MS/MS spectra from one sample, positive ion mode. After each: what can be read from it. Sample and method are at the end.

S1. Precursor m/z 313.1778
- S (>30%): 313.177 [precursor]
- M (10-30%): 171.117 [C13H15+]
- W (<10%): 81.070 [C6H9+]	83.049 [C5H7O+]	93.070 [C7H9+]	95.086 [C7H11+]	97.065 [C6H9O+]	107.085 [C8H11+]	109.101 [C8H13+]	119.086 [C9H11+]	121.101 [C9H13+]	123.042 [C5H8NaO2+]	123.081	123.117 [C9H15+]	125.096 [C8H13O+]	133.101 [C10H13+]	135.081 [C9H11O+]	145.101 [C11H13+]	170.118	181.083 [C8H14NaO3+]	267.140	278.220
Interpretation: Best ion formula, uncertain: C18H26NaO3+. RT 9.1 min.
Ranked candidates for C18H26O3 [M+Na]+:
- Octinoxate, CCCCC(CC)COC(=O)C=Cc1ccc(OC)cc1 0.06
- Inocoterone acetate, CCC1=C2CCC3(C)C(OC(C)=O)CCC3C2CCC1=O 0.04
- none of these 0.90

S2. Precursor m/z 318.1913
- S (>30%): 95.086 [C7H11+]	97.065 [C6H9O+]	99.044 [C5H7O2+]	101.060 [C5H9O2+]	109.065 [C7H9O+]	109.101 [C8H13+]	113.060 [C6H9O2+]	123.080	137.096 [C9H13O+]	155.106 [C9H15O2+]	169.086 [C9H13O3+]	301.180
- M (10-30%): 85.065 [C5H9O+]	107.085 [C8H11+]	111.044 [C6H7O2+]	111.081 [C7H11O+]	115.075 [C6H11O2+]	125.096 [C8H13O+]	157.086 [C8H13O3+]	183.102 [C10H15O3+]	207.101 [C12H15O3+]	283.170
Interpretation: Ion C15H28NO6+, likely [M+NH4]+ of C15H24O6; structure open. RT 9.1 min.

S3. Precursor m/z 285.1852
- S (>30%): 285.185 [precursor]
- M (10-30%): 240.232
- W (<10%): 83.049 [C5H7O+]	95.085 [C7H11+]	97.065 [C6H9O+]	105.070 [C8H9+]	107.085 [C8H11+]	109.065 [C7H9O+]	119.086 [C9H11+]	123.081	133.101 [C10H13+]	145.102 [C11H13+]	157.101 [C12H13+]	175.112 [C12H15O+]	183.118 [C14H15+]	189.127 [C13H17O+ (loss of C6H8O)]	197.132 [C15H17+ (loss of C4H8O2)]	209.133 [C16H17+ (loss of C3H8O2)]	215.144 [C15H19O+ (loss of C4H6O)]	227.143 [C16H19O+ (loss of C3H6O)]	267.139	267.175 [C19H23O+ (loss of H2O)]
Interpretation: The ion is C19H25O2+. RT 9.1 min.
Ranked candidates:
- Androsta-4,6-diene-3,17-dione, CC12CCC3C(C=CC4=CC(=O)CCC43C)C1CCC2=O as [M+H]+ 0.25
- 6beta-hydroxyandrost-4-ene-3,17-dione, CC12CCC3C(CC(O)C4=CC(=O)CCC43C)C1CCC2=O as [M+H-H2O]+ 0.04
- CC12CCC3C4(C)CCC(=O)C=C4CCC3(O)C1CCC2=O as [M+H-H2O]+ 0.03
- none of these 0.68

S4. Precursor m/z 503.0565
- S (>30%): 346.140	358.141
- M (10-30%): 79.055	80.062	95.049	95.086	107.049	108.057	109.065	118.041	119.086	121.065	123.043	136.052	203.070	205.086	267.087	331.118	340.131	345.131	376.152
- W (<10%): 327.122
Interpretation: Small ions: 121.065 C8H9O+, 119.086 C9H11+, 109.065 C7H9O+, 107.049 C7H7O+, 95.086 C7H11+, 95.049 C6H7O+, 79.055 C6H7+. RT 8.9 min.

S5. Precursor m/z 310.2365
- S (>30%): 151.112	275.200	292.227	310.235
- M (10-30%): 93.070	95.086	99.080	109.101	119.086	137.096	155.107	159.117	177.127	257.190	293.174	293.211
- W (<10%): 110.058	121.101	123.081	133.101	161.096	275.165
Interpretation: Losses from the precursor: NH3 to 293.211, H2O to 292.227, H2O + NH3 to 275.200. Small ions: 155.107 C9H15O2+, 151.112 C10H15O+, 137.096 C9H13O+, 133.101 C10H13+, 121.101 C9H13+, 119.086 C9H11+, 109.101 C8H13+, 99.080 C6H11O+, 95.086 C7H11+, 93.070 C7H9+. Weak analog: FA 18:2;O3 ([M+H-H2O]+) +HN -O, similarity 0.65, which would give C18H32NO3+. RT 9.2 min.

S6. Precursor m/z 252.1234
- S (>30%): 196.061 [C9H10NO4+ (loss of C4H8)]	224.092 [C11H14NO4+ (loss of C2H4)]	252.123 [precursor]
- W (<10%): 80.948	81.070	95.086	108.089	113.059	133.101	141.125	147.117	175.112	178.050	180.143	194.087	209.132	234.157	235.112	235.170
Interpretation: Likely CCOC(=O)c1cc(C(=O)OCC)c(C)nc1C (C13H17NO4, [M+H]+). Class: Pyridines and derivatives. RT 9.0 min.
Ranked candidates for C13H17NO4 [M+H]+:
- CCOC(=O)c1cc(C(=O)OCC)c(C)nc1C 0.72
- diethyl 2-ethylpyridine-3,5-dicarboxylate, CCOC(=O)c1cnc(CC)c(C(=O)OCC)c1 0.08
- none of these 0.20

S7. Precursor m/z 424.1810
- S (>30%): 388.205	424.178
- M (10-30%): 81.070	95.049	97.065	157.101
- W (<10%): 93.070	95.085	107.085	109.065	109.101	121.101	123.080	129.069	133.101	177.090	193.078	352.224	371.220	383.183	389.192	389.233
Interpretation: Losses from the precursor: HCl to 388.205. Small ions: 157.101 C12H13+, 133.101 C10H13+, 109.101 C8H13+, 109.065 C7H9O+, 107.085 C8H11+, 97.065 C6H9O+, 95.085 C7H11+, 95.049 C6H7O+, 93.070 C7H9+, 81.070 C6H9+. RT 9.2 min.

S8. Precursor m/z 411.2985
- S (>30%): 270.279 [C17H36NO+]
- M (10-30%): 85.101 [C6H13+]	142.026 [C2H9NO4P+]	368.257 [C17H39NO5P+ (loss of C2H5N)]
- W (<10%): 97.065	99.117 [C7H15+]	107.085	109.065	113.132	123.042	123.080	127.148	197.226 [C14H29+]	209.079	223.094	411.299 [precursor]
Interpretation: Ion C19H44N2O5P+, likely [M+H]+ of C19H43N2O5P; structure open. RT 9.2 min.
Ranked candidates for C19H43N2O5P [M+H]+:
- CCCCCCCCCCCCCCOCC(N)COP(=O)(O)OCCN (in silico) 0.16
- none of these 0.84

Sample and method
Source given for the study: environmental samples
Mass spectrometer: Q Exactive
Material: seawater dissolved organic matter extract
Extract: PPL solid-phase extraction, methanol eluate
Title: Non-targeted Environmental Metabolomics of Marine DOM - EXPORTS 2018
